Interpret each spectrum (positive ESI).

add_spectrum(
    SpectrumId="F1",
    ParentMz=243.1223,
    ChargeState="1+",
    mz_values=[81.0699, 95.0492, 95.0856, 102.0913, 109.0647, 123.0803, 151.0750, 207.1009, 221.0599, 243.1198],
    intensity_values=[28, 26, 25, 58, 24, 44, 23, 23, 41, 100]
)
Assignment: Precursor loses 2 H2O to 207.1009, C6H10O5 to 81.0699. Low-mass fragments fit 123.0803 C8H11O+, 109.0647 C7H9O+, 102.0913 C5H12NO+, 95.0856 C7H11+, 95.0492 C6H7O+, 81.0699 C6H9+. Observed at 1.4 min.

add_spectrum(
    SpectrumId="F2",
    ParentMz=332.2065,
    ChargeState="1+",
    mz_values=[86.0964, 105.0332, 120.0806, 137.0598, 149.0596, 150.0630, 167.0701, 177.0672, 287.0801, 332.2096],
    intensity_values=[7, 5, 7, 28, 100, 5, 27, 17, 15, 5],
    ion=["", "C7H5O+", "", "C8H9O2+", "C9H9O2+", "", "C9H11O3+", "", "", "C16H30NO6+ precursor"]
)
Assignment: C16H30NO6+; most likely C16H26O6 as [M+NH4]+. No structure assigned. A better scan would help confirm this. Confidence 0.72. Observed at 1.4 min.

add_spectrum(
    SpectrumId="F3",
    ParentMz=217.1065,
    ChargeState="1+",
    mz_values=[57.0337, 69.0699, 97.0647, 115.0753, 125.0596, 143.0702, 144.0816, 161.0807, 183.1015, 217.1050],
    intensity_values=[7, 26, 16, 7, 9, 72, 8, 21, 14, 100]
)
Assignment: Candidate ion formulas, none certain: C10H17O5+ (score 0.84, explains 82%); C9H14N4NaO+ (score 0.16, explains 53%). Assuming C10H17O5+: fragments: 161.0807 C7H13O4+, 143.0702 C7H11O3+, 125.0596 C7H9O2+, 115.0753 C6H11O2+, 97.0647 C6H9O+, 69.0699 C5H9+, 57.0337 C3H5O+. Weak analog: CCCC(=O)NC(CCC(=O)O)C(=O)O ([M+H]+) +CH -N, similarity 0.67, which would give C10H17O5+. Observed at 1.4 min.

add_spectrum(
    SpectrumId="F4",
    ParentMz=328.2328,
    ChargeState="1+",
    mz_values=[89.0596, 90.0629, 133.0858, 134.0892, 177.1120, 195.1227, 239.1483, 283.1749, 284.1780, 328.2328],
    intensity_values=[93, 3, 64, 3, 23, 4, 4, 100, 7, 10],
    ion=["C4H9O2+", "", "C6H13O3+", "", "C8H17O4+", "C8H19O5+", "C10H23O6+ (loss of C4H11NO)", "C12H27O7+ (loss of C2H7N)", "", "C14H34NO7+ precursor"]
)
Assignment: Tentatively CCOCCOCCOCCOCCOCCOCCO (C14H30O7, [M+NH4]+). Confidence 0.63. Observed at 1.5 min.
Structure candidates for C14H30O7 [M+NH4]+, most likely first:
63% CCOCCOCCOCCOCCOCCOCCO
37% none of these

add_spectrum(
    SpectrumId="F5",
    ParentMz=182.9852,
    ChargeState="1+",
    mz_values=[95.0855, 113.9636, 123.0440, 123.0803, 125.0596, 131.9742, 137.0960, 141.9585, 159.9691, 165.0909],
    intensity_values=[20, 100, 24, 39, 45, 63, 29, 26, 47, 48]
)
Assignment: Probably not a sample metabolite as such: iron adduct ion, FeC5H7N2O2+. Confidence 0.93. Observed at 1.5 min.

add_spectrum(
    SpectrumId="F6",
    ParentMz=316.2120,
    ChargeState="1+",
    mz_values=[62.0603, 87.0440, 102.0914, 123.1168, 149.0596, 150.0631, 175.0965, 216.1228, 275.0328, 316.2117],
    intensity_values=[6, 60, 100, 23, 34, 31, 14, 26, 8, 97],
    ion=["C2H8NO+", "C4H7O2+", "C5H12NO+", "C9H15+", "C9H9O2+", "", "C8H15O4+", "C10H18NO4+", "", "C16H30NO5+ precursor"]
)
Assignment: C16H30NO5+; most likely C16H29NO5 as [M+H]+. No structure assigned. Confidence 0.71. Observed at 1.5 min.
Structure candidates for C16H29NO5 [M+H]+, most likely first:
22% COC(=O)CCC(=O)OCCN1C(C)(C)CC(O)CC1(C)C
9% CC1(C)CC(OC(=O)CCCC(=O)O)CC(C)(C)N1CCO (in silico)
6% C=C(CC(=O)OC)OOCCN1C(C)(C)CC(O)CC1(C)C
63% none of these

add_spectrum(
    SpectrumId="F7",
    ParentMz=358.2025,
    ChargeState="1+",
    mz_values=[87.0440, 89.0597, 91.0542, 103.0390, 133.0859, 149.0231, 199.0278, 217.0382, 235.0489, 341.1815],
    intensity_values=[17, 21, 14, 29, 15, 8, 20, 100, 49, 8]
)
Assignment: Low-mass fragments fit 133.0859 C6H13O3+, 103.0390 C4H7O3+, 91.0542 C7H7+, 89.0597 C4H9O2+, 87.0440 C4H7O2+. Possible markers: 89.0597 (polyethylene glycol unit). Observed at 1.5 min.

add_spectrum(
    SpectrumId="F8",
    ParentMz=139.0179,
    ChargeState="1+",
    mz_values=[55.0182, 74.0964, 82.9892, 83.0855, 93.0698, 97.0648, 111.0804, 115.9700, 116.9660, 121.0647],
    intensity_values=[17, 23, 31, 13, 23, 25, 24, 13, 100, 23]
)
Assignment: Unknown. Observed at 1.5 min.

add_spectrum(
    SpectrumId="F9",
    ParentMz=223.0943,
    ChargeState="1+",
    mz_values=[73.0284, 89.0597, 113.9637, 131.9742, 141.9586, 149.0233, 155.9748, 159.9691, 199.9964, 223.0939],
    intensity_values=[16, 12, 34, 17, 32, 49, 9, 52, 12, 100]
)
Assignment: Tentative composition C10H16NaO4+. This ion alone may not settle the call. Some main peaks are unassigned, so the spectrum may be mixed. Observed at 1.5 min.

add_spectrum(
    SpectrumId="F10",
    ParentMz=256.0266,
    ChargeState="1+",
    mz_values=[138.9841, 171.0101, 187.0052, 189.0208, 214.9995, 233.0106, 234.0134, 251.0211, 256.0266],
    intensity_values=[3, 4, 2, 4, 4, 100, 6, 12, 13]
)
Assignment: Probably not a sample metabolite as such: iron adduct ion, FeC9H14NO4+. Confidence 0.76. Observed at 1.6 min.

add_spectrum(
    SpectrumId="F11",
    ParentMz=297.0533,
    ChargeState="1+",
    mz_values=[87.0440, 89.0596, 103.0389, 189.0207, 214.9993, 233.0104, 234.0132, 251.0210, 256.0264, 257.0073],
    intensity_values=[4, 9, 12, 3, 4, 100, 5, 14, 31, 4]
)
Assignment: Low-mass fragments fit 103.0389 C4H7O3+, 89.0596 C4H9O2+. Observed at 1.6 min.

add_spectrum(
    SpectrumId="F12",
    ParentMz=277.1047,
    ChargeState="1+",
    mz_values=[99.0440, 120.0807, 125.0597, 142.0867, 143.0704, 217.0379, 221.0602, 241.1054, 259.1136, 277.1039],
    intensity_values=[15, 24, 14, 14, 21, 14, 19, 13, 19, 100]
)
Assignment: Low-mass fragments fit 143.0704 C7H11O3+, 142.0867 C7H12NO2+, 125.0597 C7H9O2+, 120.0807 C8H10N+, 99.0440 C5H7O2+. Possible markers: 120.0807 (phenylalanine immonium). Observed at 1.6 min.

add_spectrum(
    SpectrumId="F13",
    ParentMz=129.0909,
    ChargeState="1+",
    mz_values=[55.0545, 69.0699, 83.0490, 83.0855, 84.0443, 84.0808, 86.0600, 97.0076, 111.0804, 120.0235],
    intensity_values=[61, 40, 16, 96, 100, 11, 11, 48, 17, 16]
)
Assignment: Precursor loses H2O to 111.0804, CH2O2 to 83.0855, C2H6O to 83.0490, C2H4O2 to 69.0699. Low-mass fragments fit 111.0804 C7H11O+, 86.0600 C4H8NO+, 84.0808 C5H10N+, 84.0443 C4H6NO+, 83.0855 C6H11+, 83.0490 C5H7O+, 69.0699 C5H9+, 55.0545 C4H7+. Possible markers: 84.0443 (glutamate or glutamine fragment). Observed at 1.6 min.

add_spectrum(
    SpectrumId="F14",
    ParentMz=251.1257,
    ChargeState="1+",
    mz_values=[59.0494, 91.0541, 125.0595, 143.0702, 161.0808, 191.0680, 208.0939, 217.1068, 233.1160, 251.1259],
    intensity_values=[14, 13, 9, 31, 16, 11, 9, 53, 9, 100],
    ion=["C3H7O+", "C7H7+", "C7H9O2+", "C7H11O3+", "C7H13O4+ (loss of C5H7Na)", "C9H12NaO3+ (loss of C3H8O)", "", "", "", "C12H20NaO4+ precursor"]
)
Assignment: C12H20NaO4+; most likely C12H20O4 as [M+Na]+. No structure assigned. A better scan would help confirm this. Confidence 0.76. Observed at 1.6 min.

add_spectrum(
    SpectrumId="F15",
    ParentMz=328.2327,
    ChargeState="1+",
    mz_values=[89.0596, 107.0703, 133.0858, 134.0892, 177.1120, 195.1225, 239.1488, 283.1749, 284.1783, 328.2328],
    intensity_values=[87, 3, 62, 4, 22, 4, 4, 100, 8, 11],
    ion=["C4H9O2+", "", "C6H13O3+", "", "C8H17O4+", "C8H19O5+", "", "C12H27O7+ (loss of C2H7N)", "", "C14H34NO7+ precursor"]
)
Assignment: Tentatively CCOCCOCCOCCOCCOCCOCCO (C14H30O7, [M+NH4]+). Class: Organooxygen compounds. Confidence 0.63. Observed at 1.6 min.
Structure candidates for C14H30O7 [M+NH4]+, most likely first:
63% CCOCCOCCOCCOCCOCCOCCO
37% none of these

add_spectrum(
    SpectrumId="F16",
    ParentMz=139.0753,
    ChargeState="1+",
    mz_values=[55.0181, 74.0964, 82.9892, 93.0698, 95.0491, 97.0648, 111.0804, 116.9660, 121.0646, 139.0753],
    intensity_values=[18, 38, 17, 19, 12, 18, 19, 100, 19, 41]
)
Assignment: Ion formula C8H11O2+; adduct and structure open. Observed at 1.7 min.

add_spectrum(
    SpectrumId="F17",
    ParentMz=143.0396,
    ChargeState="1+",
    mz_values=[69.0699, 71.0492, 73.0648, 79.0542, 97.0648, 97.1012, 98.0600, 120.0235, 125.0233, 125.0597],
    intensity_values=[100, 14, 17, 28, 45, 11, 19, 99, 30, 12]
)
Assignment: Low-mass fragments fit 98.0600 C5H8NO+, 97.0648 C6H9O+, 79.0542 C6H7+, 71.0492 C4H7O+, 69.0699 C5H9+. Observed at 1.7 min.

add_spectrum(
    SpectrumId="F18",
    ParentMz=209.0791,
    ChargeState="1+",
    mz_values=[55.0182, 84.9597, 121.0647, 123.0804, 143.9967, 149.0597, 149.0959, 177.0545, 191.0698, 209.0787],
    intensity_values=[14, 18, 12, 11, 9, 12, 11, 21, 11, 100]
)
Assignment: Tentative composition C9H14NaO4+. This ion alone may not settle the call. Observed at 1.7 min.

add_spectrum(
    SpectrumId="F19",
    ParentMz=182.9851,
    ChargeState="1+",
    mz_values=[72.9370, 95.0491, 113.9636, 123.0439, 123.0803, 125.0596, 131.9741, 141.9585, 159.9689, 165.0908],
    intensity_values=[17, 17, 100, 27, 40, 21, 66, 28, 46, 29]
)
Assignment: Probably not a sample metabolite as such: iron adduct ion, FeC5H7N2O2+. A better scan would help confirm this. Confidence 0.92. Observed at 1.7 min.

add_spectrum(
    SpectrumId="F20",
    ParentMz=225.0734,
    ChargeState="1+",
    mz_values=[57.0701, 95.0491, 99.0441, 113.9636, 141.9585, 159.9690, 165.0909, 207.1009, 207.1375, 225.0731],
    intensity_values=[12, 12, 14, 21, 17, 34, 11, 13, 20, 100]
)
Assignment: Ion formula C9H14NaO5+; adduct and structure open. This ion alone may not settle the call. Observed at 1.7 min.

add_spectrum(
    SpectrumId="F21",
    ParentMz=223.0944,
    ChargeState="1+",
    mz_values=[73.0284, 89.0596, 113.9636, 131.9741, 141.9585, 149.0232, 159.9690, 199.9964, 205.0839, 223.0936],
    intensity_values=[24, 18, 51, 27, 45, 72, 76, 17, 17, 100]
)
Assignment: Tentative composition C10H16NaO4+. This ion alone may not settle the call. Some main peaks are unassigned, so the spectrum may be mixed. Observed at 1.7 min.

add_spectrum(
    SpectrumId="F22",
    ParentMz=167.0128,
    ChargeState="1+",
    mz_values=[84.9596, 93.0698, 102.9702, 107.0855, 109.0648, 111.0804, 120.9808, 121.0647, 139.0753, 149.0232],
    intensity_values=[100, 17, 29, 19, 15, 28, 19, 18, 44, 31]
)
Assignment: Reads as inorganic or metal-containing ion. A better scan would help confirm this. Confidence 0.78. Observed at 1.7 min.

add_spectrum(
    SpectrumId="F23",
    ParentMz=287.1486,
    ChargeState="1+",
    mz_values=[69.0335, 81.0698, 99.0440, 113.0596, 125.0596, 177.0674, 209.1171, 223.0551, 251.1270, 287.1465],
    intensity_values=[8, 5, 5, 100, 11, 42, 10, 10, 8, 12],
    ion=["C4H5O+", "C6H9+", "C5H7O2+", "C6H9O2+", "C7H9O2+", "", "C12H17O3+ (loss of C2H6O3)", "", "C14H19O4+ (loss of 2 H2O)", "C14H23O6+ precursor"]
)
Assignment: Tentatively C=C(C)C(=O)OCCOCCOCCOC(=O)C(=C)C (C14H22O6, [M+H]+). Confidence 0.53. Observed at 1.7 min.
Structure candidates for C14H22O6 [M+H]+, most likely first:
53% C=C(C)C(=O)OCCOCCOCCOC(=O)C(=C)C
47% none of these

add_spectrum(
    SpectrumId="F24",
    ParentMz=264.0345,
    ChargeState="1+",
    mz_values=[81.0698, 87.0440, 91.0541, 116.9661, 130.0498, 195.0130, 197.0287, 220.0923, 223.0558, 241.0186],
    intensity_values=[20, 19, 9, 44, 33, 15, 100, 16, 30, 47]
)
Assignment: Low-mass fragments fit 130.0498 C5H8NO3+. Observed at 1.7 min.

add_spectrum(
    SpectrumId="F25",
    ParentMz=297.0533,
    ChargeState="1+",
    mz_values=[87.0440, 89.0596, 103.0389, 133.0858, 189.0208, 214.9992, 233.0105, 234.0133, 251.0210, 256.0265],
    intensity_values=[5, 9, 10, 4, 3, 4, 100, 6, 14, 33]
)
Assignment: Low-mass fragments fit 103.0389 C4H7O3+, 89.0596 C4H9O2+. Observed at 1.7 min.

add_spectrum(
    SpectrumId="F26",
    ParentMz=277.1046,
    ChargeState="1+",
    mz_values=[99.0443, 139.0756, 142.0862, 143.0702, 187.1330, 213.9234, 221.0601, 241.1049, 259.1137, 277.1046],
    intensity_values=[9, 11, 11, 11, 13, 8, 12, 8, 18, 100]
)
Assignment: Low-mass fragments fit 143.0702 C7H11O3+, 142.0862 C7H12NO2+, 139.0756 C8H11O2+, 99.0443 C5H7O2+. Observed at 1.8 min.

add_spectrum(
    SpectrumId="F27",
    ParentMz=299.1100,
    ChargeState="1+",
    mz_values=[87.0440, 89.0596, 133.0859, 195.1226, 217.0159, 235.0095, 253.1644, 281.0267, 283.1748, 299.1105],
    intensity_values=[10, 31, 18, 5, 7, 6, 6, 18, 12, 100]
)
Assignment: Tentative composition C12H20NaO7+. The call may need more than this one scan. Observed at 1.8 min.

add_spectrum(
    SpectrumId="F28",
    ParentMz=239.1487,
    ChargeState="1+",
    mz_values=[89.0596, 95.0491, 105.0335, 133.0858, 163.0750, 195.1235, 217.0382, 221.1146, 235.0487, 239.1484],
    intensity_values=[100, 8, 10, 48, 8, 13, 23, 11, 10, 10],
    ion=["C4H9O2+", "C6H7O+", "C7H5O+", "C6H13O3+", "", "C8H19O5+ (loss of C2H4O)", "", "", "", "C10H23O6+ precursor"]
)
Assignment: Tentatively pentaethylene glycol, OCCOCCOCCOCCOCCO or a related isomer (C10H22O6, [M+H]+). Confidence 0.58. Observed at 1.8 min.
Structure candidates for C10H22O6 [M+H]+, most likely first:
43% pentaethylene glycol, OCCOCCOCCOCCOCCO
3% OCCOCC(COCCO)COCCO
54% none of these

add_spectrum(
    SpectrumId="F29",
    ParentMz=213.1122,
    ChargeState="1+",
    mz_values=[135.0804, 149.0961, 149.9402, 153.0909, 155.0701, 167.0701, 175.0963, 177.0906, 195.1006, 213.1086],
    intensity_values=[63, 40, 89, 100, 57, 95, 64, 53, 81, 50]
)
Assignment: Precursor loses H2O to 195.1006, 2 H2O to 177.0906, C2H6O to 167.0701, C2H4O2 to 153.0909. Low-mass fragments fit 155.0701 C8H11O3+, 149.0961 C10H13O+, 135.0804 C9H11O+. Observed at 1.8 min.

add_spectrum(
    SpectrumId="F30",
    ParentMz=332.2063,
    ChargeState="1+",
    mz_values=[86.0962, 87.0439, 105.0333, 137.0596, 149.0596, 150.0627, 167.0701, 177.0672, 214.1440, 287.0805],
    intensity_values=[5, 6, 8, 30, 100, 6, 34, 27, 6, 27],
    ion=["", "C4H7O2+", "C7H5O+", "C8H9O2+", "C9H9O2+", "", "C9H11O3+", "", "C11H20NO3+", ""]
)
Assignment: C16H30NO6+; most likely C16H26O6 as [M+NH4]+. No structure assigned. A better scan would help confirm this. Confidence 0.72. Observed at 1.8 min.

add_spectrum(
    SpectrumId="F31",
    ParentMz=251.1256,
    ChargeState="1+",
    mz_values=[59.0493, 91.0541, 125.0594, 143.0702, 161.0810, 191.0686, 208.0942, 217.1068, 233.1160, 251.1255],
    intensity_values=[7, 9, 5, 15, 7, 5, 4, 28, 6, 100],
    ion=["C3H7O+", "C7H7+", "C7H9O2+", "C7H11O3+", "C7H13O4+ (loss of C5H7Na)", "C9H12NaO3+ (loss of C3H8O)", "", "", "", "C12H20NaO4+ precursor"]
)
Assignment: C12H20NaO4+; most likely C12H20O4 as [M+Na]+. No structure assigned. A better scan would help confirm this. Confidence 0.74. Observed at 1.8 min.

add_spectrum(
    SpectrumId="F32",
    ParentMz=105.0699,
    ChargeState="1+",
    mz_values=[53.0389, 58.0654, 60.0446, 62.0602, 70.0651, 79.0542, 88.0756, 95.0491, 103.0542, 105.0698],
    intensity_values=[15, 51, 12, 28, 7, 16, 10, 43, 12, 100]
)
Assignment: Low-mass fragments fit 103.0542 C8H7+, 79.0542 C6H7+, 53.0389 C4H5+. Observed at 1.8 min.

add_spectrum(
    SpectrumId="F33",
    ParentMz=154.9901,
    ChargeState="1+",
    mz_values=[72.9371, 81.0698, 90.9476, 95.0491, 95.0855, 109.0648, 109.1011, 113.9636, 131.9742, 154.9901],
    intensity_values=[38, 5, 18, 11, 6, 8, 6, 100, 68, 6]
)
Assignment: Reads as inorganic or metal-containing ion. Confidence 0.80. Observed at 1.8 min.

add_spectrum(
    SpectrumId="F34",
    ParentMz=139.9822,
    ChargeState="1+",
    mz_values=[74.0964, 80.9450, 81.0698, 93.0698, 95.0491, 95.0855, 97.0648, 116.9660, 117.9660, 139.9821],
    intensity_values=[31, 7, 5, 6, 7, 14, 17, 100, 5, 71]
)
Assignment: Unassigned. Observed at 1.8 min.

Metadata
Source given for the study: built environment
Mass spectrometer: Q Exactive
Surface location: stair_handrail
Setting: office building
Material: metal surface swab
Method: C18 positive ESI Q Exactive Plus
Extract: 50% ethanol
Study: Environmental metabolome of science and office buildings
